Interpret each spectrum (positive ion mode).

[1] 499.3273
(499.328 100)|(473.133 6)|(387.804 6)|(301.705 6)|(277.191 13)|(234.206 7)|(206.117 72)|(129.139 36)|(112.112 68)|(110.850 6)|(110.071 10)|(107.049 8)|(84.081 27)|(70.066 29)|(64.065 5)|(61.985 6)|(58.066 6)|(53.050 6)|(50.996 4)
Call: Assigned ions: 206.117 C12H16NO2+, 129.139 C7H17N2+, 112.112 C7H14N+. [M+H]+ of C28H42N4O4; a weak lead is O=C(CCc1ccccc1O)NCCCNCCCCNCCCNC(=O)CCc1ccccc1O or something close to it. Estimated probability 0.51. RT 2.5 min.
Structure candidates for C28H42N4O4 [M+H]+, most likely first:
- O=C(CCc1ccccc1O)NCCCNCCCCNCCCNC(=O)CCc1ccccc1O, p=0.17
- NCCCNCCCCN(CCCNC(=O)CCc1ccc(O)cc1)C(=O)CCc1ccc(O)cc1 (in silico), p=0.07
- O=C(CCc1ccc(O)cc1)NCCCNCCCCNCCCNC(=O)CCc1ccc(O)cc1, p=0.04
- other, p=0.72

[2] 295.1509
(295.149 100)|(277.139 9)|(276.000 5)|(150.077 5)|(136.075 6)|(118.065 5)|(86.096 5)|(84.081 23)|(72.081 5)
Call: Fragments with one fitting formula: 136.075 C8H10NO+, 84.081 C5H10N+, 72.081 C4H10N+. Often a marker: 136.075 (tyrosine immonium), 84.081 (lysine or pipecolate immonium); isomers are possible. RT 2.5 min.

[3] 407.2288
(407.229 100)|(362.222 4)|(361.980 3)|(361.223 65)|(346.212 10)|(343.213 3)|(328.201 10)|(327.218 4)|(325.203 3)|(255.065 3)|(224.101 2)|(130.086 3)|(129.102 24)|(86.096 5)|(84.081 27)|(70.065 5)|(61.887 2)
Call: Best ion formula, uncertain: C20H31N4O5+. The call may need more than this one scan. Estimated probability 0.56. RT 2.5 min.
Structure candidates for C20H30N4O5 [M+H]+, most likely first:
- Ile-Gln-Phe, CCC(C)C(N)C(=O)NC(CCC(N)=O)C(=O)NC(Cc1ccccc1)C(=O)O, p=0.19
- Leu-Gln-Phe, CC(C)CC(N)C(=O)NC(CCC(N)=O)C(=O)NC(Cc1ccccc1)C(=O)O, p=0.06
- other, p=0.75

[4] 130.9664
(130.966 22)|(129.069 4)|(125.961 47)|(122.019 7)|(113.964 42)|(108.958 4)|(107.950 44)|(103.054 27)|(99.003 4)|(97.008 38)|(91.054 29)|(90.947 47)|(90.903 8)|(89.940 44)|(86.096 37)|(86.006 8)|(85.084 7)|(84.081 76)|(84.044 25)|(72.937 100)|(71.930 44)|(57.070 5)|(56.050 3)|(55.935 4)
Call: Reads as inorganic or metal-containing ion. Estimated probability 0.80. RT 2.5 min.

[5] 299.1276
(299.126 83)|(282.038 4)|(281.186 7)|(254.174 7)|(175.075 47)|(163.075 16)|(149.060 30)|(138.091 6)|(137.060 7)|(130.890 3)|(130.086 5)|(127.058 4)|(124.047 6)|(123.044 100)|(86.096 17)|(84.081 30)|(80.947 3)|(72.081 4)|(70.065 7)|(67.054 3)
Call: Fragments with one fitting formula: 123.044 C7H7O2+, 86.096 C5H12N+, 84.081 C5H10N+. Often a marker: 86.096 (leucine or isoleucine immonium), 84.081 (lysine or pipecolate immonium); isomers are possible. RT 2.5 min.

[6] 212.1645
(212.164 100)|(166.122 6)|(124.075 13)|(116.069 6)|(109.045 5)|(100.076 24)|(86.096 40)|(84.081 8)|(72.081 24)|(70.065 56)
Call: Fragment formulas: 86.096 C5H12N+, 70.065 C4H8N+. Best ion formula, uncertain: C12H22NO2+. Estimated probability 0.61. RT 2.6 min.

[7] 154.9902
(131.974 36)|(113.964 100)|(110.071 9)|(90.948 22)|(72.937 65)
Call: Reads as inorganic or metal-containing ion. Estimated probability 0.80. RT 2.6 min.

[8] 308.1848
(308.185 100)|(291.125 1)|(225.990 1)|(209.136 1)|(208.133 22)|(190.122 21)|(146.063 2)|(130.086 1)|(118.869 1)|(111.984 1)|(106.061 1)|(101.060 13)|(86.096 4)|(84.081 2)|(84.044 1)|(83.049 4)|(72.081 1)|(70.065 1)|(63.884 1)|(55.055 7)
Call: Assigned ions: 208.133 C12H18NO2+, 190.122 C12H16NO+, 101.060 C5H9O2+. Best ion formula, uncertain: C17H26NO4+. Estimated probability 0.77. RT 2.6 min.

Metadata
Organism or sample type: Mus musculus
Instrument: Q Exactive
Preparation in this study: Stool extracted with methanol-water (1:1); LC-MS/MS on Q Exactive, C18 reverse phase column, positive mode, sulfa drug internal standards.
Run details: extract: methanol-water (1:1); time: pre sleep deprivation; method: C18 reverse phase, positive mode, Q Exactive; strain: C57BL/6N; sleep: sleep deprivation; material: stool; treatment: MV; latitude and longitude as deposited: 42.06 N, 87.67 W
Project: ONR Primary - Stool
MassIVE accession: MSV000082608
